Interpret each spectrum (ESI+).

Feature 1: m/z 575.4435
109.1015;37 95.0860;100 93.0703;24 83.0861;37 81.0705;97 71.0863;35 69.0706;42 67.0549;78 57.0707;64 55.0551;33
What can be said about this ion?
Candidate ion formulas, none certain: C32H64O6P+ 0.51. If right, neutral C32H63O6P, [M+H]+. Assuming C32H64O6P+: peaks explained: 109.1015 C8H13+, 95.0860 C7H11+, 93.0703 C7H9+, 83.0861 C6H11+, 81.0705 C6H9+, 71.0863 C5H11+, 69.0706 C5H9+, 67.0549 C5H7+, 57.0707 C4H9+, 55.0551 C4H7+. tR 1256 s.

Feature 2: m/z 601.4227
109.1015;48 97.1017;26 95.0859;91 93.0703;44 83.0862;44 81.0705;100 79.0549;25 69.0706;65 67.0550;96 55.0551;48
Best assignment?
By mass alone: 109.1015 C8H13+, 97.1017 C7H13+, 95.0859 C7H11+, 93.0703 C7H9+, 83.0862 C6H11+, 81.0705 C6H9+, 79.0549 C6H7+, 69.0706 C5H9+. tR 1256 s.

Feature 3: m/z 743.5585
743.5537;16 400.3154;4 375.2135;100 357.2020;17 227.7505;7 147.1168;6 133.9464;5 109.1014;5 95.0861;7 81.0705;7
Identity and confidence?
By mass alone: 109.1014 C8H13+, 95.0861 C7H11+, 81.0705 C6H9+. tR 1258 s.

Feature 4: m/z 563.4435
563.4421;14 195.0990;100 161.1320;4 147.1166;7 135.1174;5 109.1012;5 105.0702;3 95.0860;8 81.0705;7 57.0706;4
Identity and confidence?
Ion formula probably C36H60NaO3+. Class: Steroids and steroid derivatives. Confidence 0.61. tR 1260 s.
Ranked candidates for C36H60O3 [M+Na]+: CC(C)CCCC(C)C1CCC2C3CC=C4CC(OC(=O)CCCCCCCC=O)CCC4(C)C3CCC12C, p=34%; CC(=O)CCCCCCC(=O)OC1CCC2(C)C(=CCC3C2CCC2(C)C(C(C)CCCC(C)C)CCC32)C1, p=7%; none of these, p=59%
Assigned peaks: m/z 57.0706 C4H9+; m/z 81.0705 C6H9+; m/z 95.0860 C7H11+; m/z 109.1012 C8H13+; m/z 135.1174 C10H15+; m/z 147.1166 C11H15+; m/z 195.0990 C9H16NaO3+; m/z 563.4421 precursor

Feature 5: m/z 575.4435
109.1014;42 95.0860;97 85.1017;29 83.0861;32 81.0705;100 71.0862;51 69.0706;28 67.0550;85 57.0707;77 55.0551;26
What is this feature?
By mass alone: 109.1014 C8H13+, 95.0860 C7H11+, 85.1017 C6H13+, 83.0861 C6H11+, 81.0705 C6H9+, 71.0862 C5H11+, 69.0706 C5H9+. tR 1260 s.

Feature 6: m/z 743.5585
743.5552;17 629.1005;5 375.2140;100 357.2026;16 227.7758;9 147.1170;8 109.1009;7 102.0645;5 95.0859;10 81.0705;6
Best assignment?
By mass alone: 147.1170 C11H15+, 95.0859 C7H11+, 81.0705 C6H9+. tR 1263 s.

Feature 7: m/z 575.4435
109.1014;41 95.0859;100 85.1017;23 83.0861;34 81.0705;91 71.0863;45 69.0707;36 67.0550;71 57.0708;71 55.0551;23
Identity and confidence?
By mass alone: 109.1014 C8H13+, 95.0859 C7H11+, 85.1017 C6H13+, 83.0861 C6H11+, 81.0705 C6H9+. tR 1265 s.

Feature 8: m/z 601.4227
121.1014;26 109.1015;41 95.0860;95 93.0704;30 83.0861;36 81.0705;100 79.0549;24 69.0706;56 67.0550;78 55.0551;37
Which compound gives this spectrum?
By mass alone: 121.1014 C9H13+, 109.1015 C8H13+, 95.0860 C7H11+, 93.0704 C7H9+, 83.0861 C6H11+, 81.0705 C6H9+, 79.0549 C6H7+, 69.0706 C5H9+. tR 1265 s.

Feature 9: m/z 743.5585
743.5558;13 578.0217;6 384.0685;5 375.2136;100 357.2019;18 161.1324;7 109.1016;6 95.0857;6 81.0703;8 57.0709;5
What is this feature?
By mass alone: 109.1016 C8H13+, 95.0857 C7H11+, 81.0703 C6H9+. tR 1267 s.

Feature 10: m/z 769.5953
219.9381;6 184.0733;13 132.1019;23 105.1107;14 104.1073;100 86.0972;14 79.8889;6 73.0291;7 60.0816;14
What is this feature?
By mass alone: 104.1073 C5H14NO+, 86.0972 C5H12N+, 73.0291 C3H5O2+. tR 1268 s.

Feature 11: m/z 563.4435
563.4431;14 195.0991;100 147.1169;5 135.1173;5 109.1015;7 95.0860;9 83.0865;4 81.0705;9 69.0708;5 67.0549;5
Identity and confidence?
Ion formula probably C36H60NaO3+. Class: Steroids and steroid derivatives. Confidence 0.61. tR 1269 s.
Ranked candidates for C36H60O3 [M+Na]+: CC(C)CCCC(C)C1CCC2C3CC=C4CC(OC(=O)CCCCCCCC=O)CCC4(C)C3CCC12C, p=34%; CC(=O)CCCCCCC(=O)OC1CCC2(C)C(=CCC3C2CCC2(C)C(C(C)CCCC(C)C)CCC32)C1, p=7%; none of these, p=59%
Assigned peaks: m/z 67.0549 C5H7+; m/z 69.0708 C5H9+; m/z 81.0705 C6H9+; m/z 95.0860 C7H11+; m/z 109.1015 C8H13+; m/z 135.1173 C10H15+; m/z 147.1169 C11H15+; m/z 195.0991 C9H16NaO3+; m/z 563.4431 precursor

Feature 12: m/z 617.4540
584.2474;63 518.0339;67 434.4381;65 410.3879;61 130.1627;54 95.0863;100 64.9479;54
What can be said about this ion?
Ion formula probably C34H66O7P+. This scan alone may not settle the call. Some main peaks are unassigned, so the spectrum may be mixed. tR 1270 s.

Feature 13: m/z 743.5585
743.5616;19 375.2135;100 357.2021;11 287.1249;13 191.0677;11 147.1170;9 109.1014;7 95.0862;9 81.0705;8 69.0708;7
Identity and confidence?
Ion formula probably C47H76NaO5+. tR 1272 s.

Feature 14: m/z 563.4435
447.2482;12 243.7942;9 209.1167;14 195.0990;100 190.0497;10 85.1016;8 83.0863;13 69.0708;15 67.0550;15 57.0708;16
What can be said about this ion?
Ion C36H60NaO3+, likely [M+Na]+ of C36H60O3; structure open. Class: Steroids and steroid derivatives. This scan alone may not settle the call. Confidence 0.74. tR 1273 s.
Ranked candidates for C36H60O3 [M+Na]+: CC(=O)CCCCCCC(=O)OC1CCC2(C)C(=CCC3C2CCC2(C)C(C(C)CCCC(C)C)CCC32)C1, p=12%; CC(C)CCCC(C)C1CCC2C3CC=C4CC(OC(=O)CCCCCCCC=O)CCC4(C)C3CCC12C, p=11%; none of these, p=77%
Assigned peaks: m/z 57.0708 C4H9+; m/z 67.0550 C5H7+; m/z 69.0708 C5H9+; m/z 83.0863 C6H11+; m/z 85.1016 C6H13+; m/z 195.0990 C9H16NaO3+; m/z 209.1167 C10H18NaO3+

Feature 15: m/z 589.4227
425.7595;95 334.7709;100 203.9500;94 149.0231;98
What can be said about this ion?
Ion formula probably C32H62O7P+. This scan alone may not settle the call. tR 1274 s.

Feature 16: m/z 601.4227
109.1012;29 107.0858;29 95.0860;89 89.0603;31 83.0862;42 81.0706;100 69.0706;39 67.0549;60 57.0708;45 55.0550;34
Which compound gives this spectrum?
Candidate ion formulas, none certain: C33H62O7P+ 0.62. If right, neutral C33H61O7P, [M+H]+. Assuming C33H62O7P+: fragments: 109.1012 C8H13+, 107.0858 C8H11+, 95.0860 C7H11+, 83.0862 C6H11+, 81.0706 C6H9+, 69.0706 C5H9+, 67.0549 C5H7+, 57.0708 C4H9+, 55.0550 C4H7+. tR 1274 s.

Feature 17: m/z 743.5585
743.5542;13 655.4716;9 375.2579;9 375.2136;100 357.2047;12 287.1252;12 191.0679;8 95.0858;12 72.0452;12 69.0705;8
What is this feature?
Ion formula probably C47H76NaO5+. tR 1276 s.

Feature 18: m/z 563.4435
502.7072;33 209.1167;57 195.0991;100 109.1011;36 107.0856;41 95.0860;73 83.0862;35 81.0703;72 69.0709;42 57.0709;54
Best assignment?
Ion C36H60NaO3+, likely [M+Na]+ of C36H60O3; structure open. Class: Steroids and steroid derivatives. This scan alone may not settle the call. Confidence 0.74. tR 1278 s.
Ranked candidates for C36H60O3 [M+Na]+: CC(=O)CCCCCCC(=O)OC1CCC2(C)C(=CCC3C2CCC2(C)C(C(C)CCCC(C)C)CCC32)C1, p=12%; CC(C)CCCC(C)C1CCC2C3CC=C4CC(OC(=O)CCCCCCCC=O)CCC4(C)C3CCC12C, p=11%; none of these, p=77%
Assigned peaks: m/z 57.0709 C4H9+; m/z 69.0709 C5H9+; m/z 81.0703 C6H9+; m/z 83.0862 C6H11+; m/z 95.0860 C7H11+; m/z 107.0856 C8H11+; m/z 109.1011 C8H13+; m/z 195.0991 C9H16NaO3+

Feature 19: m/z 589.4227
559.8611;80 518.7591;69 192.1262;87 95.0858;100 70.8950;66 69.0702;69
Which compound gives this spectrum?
Ion formula probably C32H62O7P+. This scan alone may not settle the call. tR 1279 s.

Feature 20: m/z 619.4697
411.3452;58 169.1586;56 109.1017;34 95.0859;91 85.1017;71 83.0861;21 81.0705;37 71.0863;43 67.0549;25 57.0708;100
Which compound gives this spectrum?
By mass alone: 109.1017 C8H13+, 95.0859 C7H11+, 85.1017 C6H13+, 83.0861 C6H11+, 81.0705 C6H9+, 67.0549 C5H7+. tR 1279 s.

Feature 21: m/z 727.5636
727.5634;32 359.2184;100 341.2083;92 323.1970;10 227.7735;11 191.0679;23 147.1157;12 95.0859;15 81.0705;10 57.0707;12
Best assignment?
By mass alone: 95.0859 C7H11+, 81.0705 C6H9+. tR 1280 s.

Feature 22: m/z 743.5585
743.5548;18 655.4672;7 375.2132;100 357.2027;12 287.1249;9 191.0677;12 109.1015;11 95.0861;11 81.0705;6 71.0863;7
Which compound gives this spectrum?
By mass alone: 109.1015 C8H13+, 95.0861 C7H11+, 81.0705 C6H9+, 71.0863 C5H11+. tR 1281 s.

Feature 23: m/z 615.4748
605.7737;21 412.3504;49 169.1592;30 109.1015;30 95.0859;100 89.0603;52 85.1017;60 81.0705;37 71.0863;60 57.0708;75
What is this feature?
By mass alone: 169.1592 C11H21O+, 109.1015 C8H13+, 95.0859 C7H11+, 89.0603 C4H9O2+, 85.1017 C6H13+, 81.0705 C6H9+. tR 1284 s.

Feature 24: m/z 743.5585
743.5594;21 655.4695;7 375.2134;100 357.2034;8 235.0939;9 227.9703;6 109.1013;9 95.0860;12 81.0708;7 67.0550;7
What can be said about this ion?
By mass alone: 109.1013 C8H13+, 95.0860 C7H11+, 67.0550 C5H7+. tR 1290 s.

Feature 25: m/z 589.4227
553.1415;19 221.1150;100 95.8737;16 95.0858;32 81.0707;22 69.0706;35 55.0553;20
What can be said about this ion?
By mass alone: 95.0858 C7H11+, 69.0706 C5H9+. tR 1293 s.

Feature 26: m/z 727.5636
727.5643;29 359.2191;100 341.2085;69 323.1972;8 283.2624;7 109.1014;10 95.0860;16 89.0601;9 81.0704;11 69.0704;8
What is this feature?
Ion formula probably C47H76NaO4+. tR 1295 s.

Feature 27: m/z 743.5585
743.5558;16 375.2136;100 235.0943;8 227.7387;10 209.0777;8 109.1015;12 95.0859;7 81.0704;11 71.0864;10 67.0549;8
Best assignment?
By mass alone: 109.1015 C8H13+, 95.0859 C7H11+, 81.0704 C6H9+, 67.0549 C5H7+. tR 1295 s.

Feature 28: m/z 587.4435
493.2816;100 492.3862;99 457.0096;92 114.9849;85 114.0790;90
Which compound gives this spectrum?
Ion formula probably C33H64O6P+. This scan alone may not settle the call. Some main peaks are unassigned, so the spectrum may be mixed. tR 1298 s.

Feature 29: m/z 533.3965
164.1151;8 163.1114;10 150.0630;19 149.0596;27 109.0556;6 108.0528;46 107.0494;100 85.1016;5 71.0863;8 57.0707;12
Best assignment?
By mass alone: 107.0494 C7H7O+, 71.0863 C5H11+. tR 1302 s.

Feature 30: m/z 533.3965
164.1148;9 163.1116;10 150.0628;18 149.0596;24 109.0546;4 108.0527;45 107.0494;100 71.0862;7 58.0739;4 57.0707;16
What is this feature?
By mass alone: 107.0494 C7H7O+, 71.0862 C5H11+. tR 1307 s.

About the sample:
Organism: Homo sapiens
MS platform: Q Exactive Plus
Study design: Blood plasma lipid extracts from lean non-diabetic, obese non-diabetic and obese type 2 diabetic individuals were profiled to identify and quantify oxidized complex lipids (epilipidome). The design compares three phenotype groups with about 50 individuals each.
Sample: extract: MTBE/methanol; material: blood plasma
Project: Epilipidomics platform for holistic profiling of oxidized complex lipids in blood plasma of obese individuals
Accession: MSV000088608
